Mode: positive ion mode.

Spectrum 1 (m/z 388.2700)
59.050:862 (C3H7O+)
81.070:364 (C6H9+)
89.060:531 (C4H9O2+)
93.070:835 (C7H9+)
95.086:363 (C7H11+)
123.081:495 (C8H11O+)
133.086:367 (C6H13O3+)
149.060:665 (C9H9O2+)
161.060:999 (C10H9O2+)
201.148:423 (C11H21O3+)
Which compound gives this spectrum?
Likely formula C20H34O6 ([M+NH4]+, ion C20H38NO6+). Estimated probability 0.78. RT 228 s.

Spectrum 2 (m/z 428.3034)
81.070:134 (C6H9+)
93.070:179 (C7H9+)
95.086:155 (C7H11+)
99.044:234 (C5H7O2+)
125.096:115 (C8H13O+)
165.091:273 (C10H13O2+)
193.122:999 (C12H17O2+)
194.126:150
291.195:152
365.233:274 (C21H33O5+ loss of C2H9NO)
Annotation?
Tentative composition C23H42NO6+. This scan alone may not settle the call. Estimated probability 0.76. RT 228 s.

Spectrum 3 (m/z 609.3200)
81.070:295 (C6H9+)
89.060:797 (C4H9O2+)
95.086:371 (C7H11+)
97.101:255 (C7H13+)
107.086:273 (C8H11+)
109.101:274 (C8H13+)
133.086:526 (C6H13O3+)
227.128:274 (C12H19O4+)
282.279:298
609.322:999 (precursor)
Which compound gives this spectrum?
Tentative composition C30H50NaO11+. RT 229 s.

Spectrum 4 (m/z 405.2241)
57.070:220 (C4H9+)
123.080:220 (C8H11O+)
125.096:181 (C8H13O+)
127.112:193 (C8H15O+)
201.149:999 (C11H21O3+)
227.128:218 (C12H19O4+)
245.138:277 (C12H21O5+)
369.227:220
371.243:216
405.225:704 (precursor)
Identity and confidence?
Tentative composition C21H34NaO6+. Another ion of the same compound would help confirm this. Estimated probability 0.69. RT 229 s.

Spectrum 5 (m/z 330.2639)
67.055:82 (C5H7+)
81.070:102 (C6H9+)
95.086:78 (C7H11+)
105.034:92 (C7H5O+)
109.101:106 (C8H13+)
149.060:999 (C9H9O2+)
173.117:125 (C9H17O3+)
197.012:96
267.054:68
277.216:88 (C18H29O2+ loss of 2 H2O + NH3)
Annotation?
Likely formula C18H32O4 ([M+NH4]+, ion C18H36NO4+). Estimated probability 0.90. RT 229 s.

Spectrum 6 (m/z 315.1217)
105.033:212 (C7H5O+ benzoyl)
106.037:15
149.060:999 (C9H9O2+ (*CCOC(=O)c1ccccc1))
150.063:102
Annotation?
[M+H]+ of C18H18O5, probably Diethylene glycol dibenzoate, O=C(OCCOCCOC(=O)c1ccccc1)c1ccccc1. Estimated probability 0.84. RT 230 s.
Chance of each structure for C18H18O5 [M+H]+: Diethylene glycol dibenzoate, O=C(OCCOCCOC(=O)c1ccccc1)c1ccccc1 (0.84) | not listed (0.16)

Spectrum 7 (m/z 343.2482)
57.070:130 (C4H9+)
95.049:80 (C6H7O+)
97.101:86 (C7H13+)
105.034:999 (C7H5O+)
106.037:90
125.096:98 (C8H13O+)
149.060:709 (C9H9O2+)
150.063:77
163.076:92 (C10H11O2+)
283.026:103
Which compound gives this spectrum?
Likely formula C19H34O5 ([M+H]+, ion C19H35O5+). This scan alone may not settle the call. Estimated probability 0.70. RT 230 s.

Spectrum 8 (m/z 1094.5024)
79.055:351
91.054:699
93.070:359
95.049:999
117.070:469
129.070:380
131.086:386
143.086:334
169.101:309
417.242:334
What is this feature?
By mass alone: 169.101 C13H13+, 143.086 C11H11+, 131.086 C10H11+, 129.070 C10H9+, 117.070 C9H9+, 93.070 C7H9+, 91.054 C7H7+, 79.055 C6H7+. RT 230 s.

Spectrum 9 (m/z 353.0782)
67.055:351 (C5H7+)
81.070:496 (C6H9+)
93.070:348 (C7H9+)
95.086:502 (C7H11+)
103.076:999 (C5H11O2+)
107.086:282 (C8H11+)
121.101:296 (C9H13+)
135.117:258 (C10H15+)
243.211:243
261.221:552
Best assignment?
Tentatively Diethylene glycol dibenzoate, O=C(OCCOCCOC(=O)c1ccccc1)c1ccccc1 (C18H18O5, [M+K]+). Another ion of the same compound would help confirm this. Estimated probability 0.62. RT 231 s.

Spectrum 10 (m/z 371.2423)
57.070:999 (C4H9+)
67.055:161 (C5H7+)
83.086:204 (C6H11+)
97.101:643 (C7H13+)
109.101:169 (C8H13+)
125.096:734 (C8H13O+)
127.112:429 (C8H15O+)
189.112:478 (C9H17O4+)
227.128:179 (C12H19O4+)
371.243:449 (precursor)
Identity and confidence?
Tentative composition C20H35O6+. Estimated probability 0.88. RT 233 s.

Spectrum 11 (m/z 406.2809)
57.070:364 (C4H9+)
97.101:297 (C7H13+)
125.096:477 (C8H13O+)
127.112:272 (C8H15O+)
189.112:417 (C9H17O4+)
201.149:568 (C11H21O3+)
227.128:706
245.138:290 (C12H21O5+)
371.243:999 (C20H35O6+ loss of H2O + NH3)
372.247:250
What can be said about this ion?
Tentative composition C20H40NO7+. RT 234 s.

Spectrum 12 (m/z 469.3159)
69.070:294 (C5H9+)
81.070:391 (C6H9+)
83.086:345 (C6H11+)
89.060:300 (C4H9O2+)
95.086:408 (C7H11+)
109.065:415 (C7H9O+)
415.285:583 (C23H43O4S+ loss of 3 H2O)
433.295:999
434.300:331
451.306:491 (C23H47O6S+ loss of H2O)
What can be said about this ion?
Tentative composition C23H49O7S+. This scan alone may not settle the call. Estimated probability 0.66. RT 235 s.

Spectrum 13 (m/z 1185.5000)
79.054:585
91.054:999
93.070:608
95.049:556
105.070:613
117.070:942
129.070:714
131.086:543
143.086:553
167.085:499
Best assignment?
By mass alone: 143.086 C11H11+, 131.086 C10H11+, 129.070 C10H9+, 117.070 C9H9+, 105.070 C8H9+, 93.070 C7H9+, 91.054 C7H7+, 79.054 C6H7+. RT 235 s.

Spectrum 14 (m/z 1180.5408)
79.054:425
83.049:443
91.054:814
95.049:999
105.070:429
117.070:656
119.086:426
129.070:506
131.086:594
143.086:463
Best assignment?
By mass alone: 143.086 C11H11+, 131.086 C10H11+, 129.070 C10H9+, 119.086 C9H11+, 117.070 C9H9+, 105.070 C8H9+, 91.054 C7H7+, 79.054 C6H7+. RT 236 s.

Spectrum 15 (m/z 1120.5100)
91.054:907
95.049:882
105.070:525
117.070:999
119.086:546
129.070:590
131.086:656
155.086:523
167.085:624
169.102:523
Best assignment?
By mass alone: 169.102 C13H13+, 155.086 C12H11+, 131.086 C10H11+, 129.070 C10H9+, 119.086 C9H11+, 117.070 C9H9+, 105.070 C8H9+, 91.054 C7H7+. RT 236 s.

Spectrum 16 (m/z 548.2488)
59.050:151 (C3H7O+)
81.070:144 (C6H9+)
89.060:236 (C4H9O2+)
95.086:171 (C7H11+)
105.034:172 (C7H5O+)
125.096:181 (C8H13O+)
149.060:999 (C9H9O2+)
163.075:369 (C10H11O2+)
193.086:148 (C11H13O3+)
492.402:157
Annotation?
Tentative composition C28H38NO10+. Estimated probability 0.57. RT 236 s.
Chance of each structure for C28H34O10 [M+NH4]+: bis[2-(2-benzoyloxyethoxy)ethyl] hexanedioate, O=C(CCCCC(=O)OCCOCCOC(=O)c1ccccc1)OCCOCCOC(=O)c1ccccc1 (0.30) | not listed (0.70)

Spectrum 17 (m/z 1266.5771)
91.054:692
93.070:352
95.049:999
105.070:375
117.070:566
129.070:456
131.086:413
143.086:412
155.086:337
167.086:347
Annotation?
By mass alone: 155.086 C12H11+, 143.086 C11H11+, 131.086 C10H11+, 129.070 C10H9+, 117.070 C9H9+, 105.070 C8H9+, 93.070 C7H9+, 91.054 C7H7+. RT 237 s.

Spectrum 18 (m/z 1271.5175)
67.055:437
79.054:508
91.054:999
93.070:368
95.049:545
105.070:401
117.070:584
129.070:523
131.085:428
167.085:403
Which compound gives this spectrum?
By mass alone: 131.085 C10H11+, 129.070 C10H9+, 117.070 C9H9+, 105.070 C8H9+, 93.070 C7H9+, 91.054 C7H7+, 79.054 C6H7+, 67.055 C5H7+. RT 237 s.

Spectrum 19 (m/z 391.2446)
57.070:32 (C4H9+)
71.086:38 (C5H11+)
105.034:29 (C7H5O+)
121.029:14 (C7H5O2+)
149.023:225 (C8H5O3+)
149.060:118 (C9H9O2+)
150.027:18
165.055:45 (C9H9O3+)
167.034:24 (C8H7O4+)
391.246:999 (precursor)
Which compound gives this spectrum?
Likely formula C21H36O5 ([M+Na]+, ion C21H36NaO5+). This scan alone may not settle the call. Estimated probability 0.88. RT 238 s.

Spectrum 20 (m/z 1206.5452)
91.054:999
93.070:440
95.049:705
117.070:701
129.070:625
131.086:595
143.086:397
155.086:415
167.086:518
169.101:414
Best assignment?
By mass alone: 169.101 C13H13+, 155.086 C12H11+, 143.086 C11H11+, 131.086 C10H11+, 129.070 C10H9+, 117.070 C9H9+, 93.070 C7H9+, 91.054 C7H7+. RT 238 s.

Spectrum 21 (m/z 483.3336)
95.086:306 (C7H11+)
97.101:330 (C7H13+)
123.080:592 (C8H11O+)
125.096:445 (C8H13O+)
180.990:679
429.300:567 (C27H41O4+ loss of 3 H2O)
447.310:999 (C27H43O5+ loss of 2 H2O)
448.313:313
465.321:752 (C27H45O6+ loss of H2O)
466.324:241
Annotation?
Tentative composition C27H47O7+. This scan alone may not settle the call. Estimated probability 0.79. RT 238 s.

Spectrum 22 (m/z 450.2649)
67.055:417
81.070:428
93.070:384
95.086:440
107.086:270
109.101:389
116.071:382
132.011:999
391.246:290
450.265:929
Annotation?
By mass alone: 116.071 C5H10NO2+, 109.101 C8H13+, 107.086 C8H11+, 95.086 C7H11+, 93.070 C7H9+, 81.070 C6H9+, 67.055 C5H7+. Ranked ion formulas (unconfirmed): C25H40NO4S+ (95% of fragment height). RT 239 s.

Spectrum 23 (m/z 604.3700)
81.070:214 (C6H9+)
89.060:568 (C4H9O2+)
95.086:241 (C7H11+)
97.101:388 (C7H13+)
109.102:185 (C8H13+)
125.096:518 (C8H13O+)
133.086:360 (C6H13O3+)
189.112:436 (C9H17O4+)
227.128:999 (C12H19O4+)
245.138:459 (C12H21O5+)
Which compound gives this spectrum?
Tentative composition C30H54NO11+. RT 239 s.

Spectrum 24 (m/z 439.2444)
55.055:78 (C4H7+)
57.070:85 (C4H9+)
59.050:154 (C3H7O+)
89.060:119 (C4H9O2+)
152.995:155 (C3H6O5P+)
155.011:76 (C3H8O5P+)
162.979:154 (C4H4O5P+)
180.990:999 (C4H6O6P+)
235.037:141 (C8H12O6P+)
237.052:101 (C8H14O6P+)
Identity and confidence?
Likely formula C20H39O8P ([M+H]+, ion C20H40O8P+). Estimated probability 0.76. RT 240 s.
Chance of each structure for C20H39O8P [M+H]+: CCCCOC(=O)C(CC(=O)OCCCCO)P(=O)(OCCCC)OCCCC (in silico) (0.12) | CCCCOC(=O)C(CC(=O)OCC(O)CC)P(=O)(OCCCC)OCCCC (in silico) (0.03) | not listed (0.85)

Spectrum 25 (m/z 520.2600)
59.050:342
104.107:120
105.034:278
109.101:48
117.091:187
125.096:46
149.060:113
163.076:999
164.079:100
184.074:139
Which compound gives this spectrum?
By mass alone: 104.107 C5H14NO+, 59.050 C3H7O+. RT 241 s.

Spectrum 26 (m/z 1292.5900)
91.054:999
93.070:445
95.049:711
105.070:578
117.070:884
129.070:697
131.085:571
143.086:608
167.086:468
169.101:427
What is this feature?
By mass alone: 169.101 C13H13+, 143.086 C11H11+, 131.085 C10H11+, 129.070 C10H9+, 117.070 C9H9+, 105.070 C8H9+, 93.070 C7H9+, 91.054 C7H7+. RT 242 s.

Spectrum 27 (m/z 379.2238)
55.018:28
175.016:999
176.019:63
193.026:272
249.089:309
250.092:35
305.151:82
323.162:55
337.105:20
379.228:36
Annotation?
Ranked ion formulas (unconfirmed): C18H36O6P+ (78% of fragment height). If right, neutral C18H35O6P, [M+H]+. If C18H36O6P+: fragment formulas: 323.162 C14H28O6P+, 305.151 C14H26O5P+, 249.089 C10H18O5P+, 193.026 C6H10O5P+, 175.016 C6H8O4P+. RT 242 s.

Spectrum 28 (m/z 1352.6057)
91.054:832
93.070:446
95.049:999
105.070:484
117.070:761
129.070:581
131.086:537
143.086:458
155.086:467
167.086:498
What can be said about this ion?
By mass alone: 155.086 C12H11+, 143.086 C11H11+, 131.086 C10H11+, 129.070 C10H9+, 117.070 C9H9+, 105.070 C8H9+, 93.070 C7H9+, 91.054 C7H7+. RT 242 s.

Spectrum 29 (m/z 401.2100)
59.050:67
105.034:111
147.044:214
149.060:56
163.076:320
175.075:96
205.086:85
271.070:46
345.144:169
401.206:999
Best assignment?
By mass alone: 59.050 C3H7O+. RT 242 s.

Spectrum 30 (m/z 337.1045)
71.086:9 (C5H11+)
81.070:40 (C6H9+)
93.070:13 (C7H9+)
95.085:12 (C7H11+)
98.984:22
107.086:8 (C8H11+)
109.065:52 (C7H9O+)
127.075:29 (C7H11O2+)
225.053:63 (C12H10NaO3+)
337.105:999 (precursor)
Which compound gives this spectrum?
Tentative composition C18H18NaO5+. This scan alone may not settle the call. Estimated probability 0.76. RT 242 s.

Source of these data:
Organism or sample type: Homo sapiens
Acquired on: Q Exactive
Time: day 4
Material: feces
Extract: ethanol-water (9:1)
Method: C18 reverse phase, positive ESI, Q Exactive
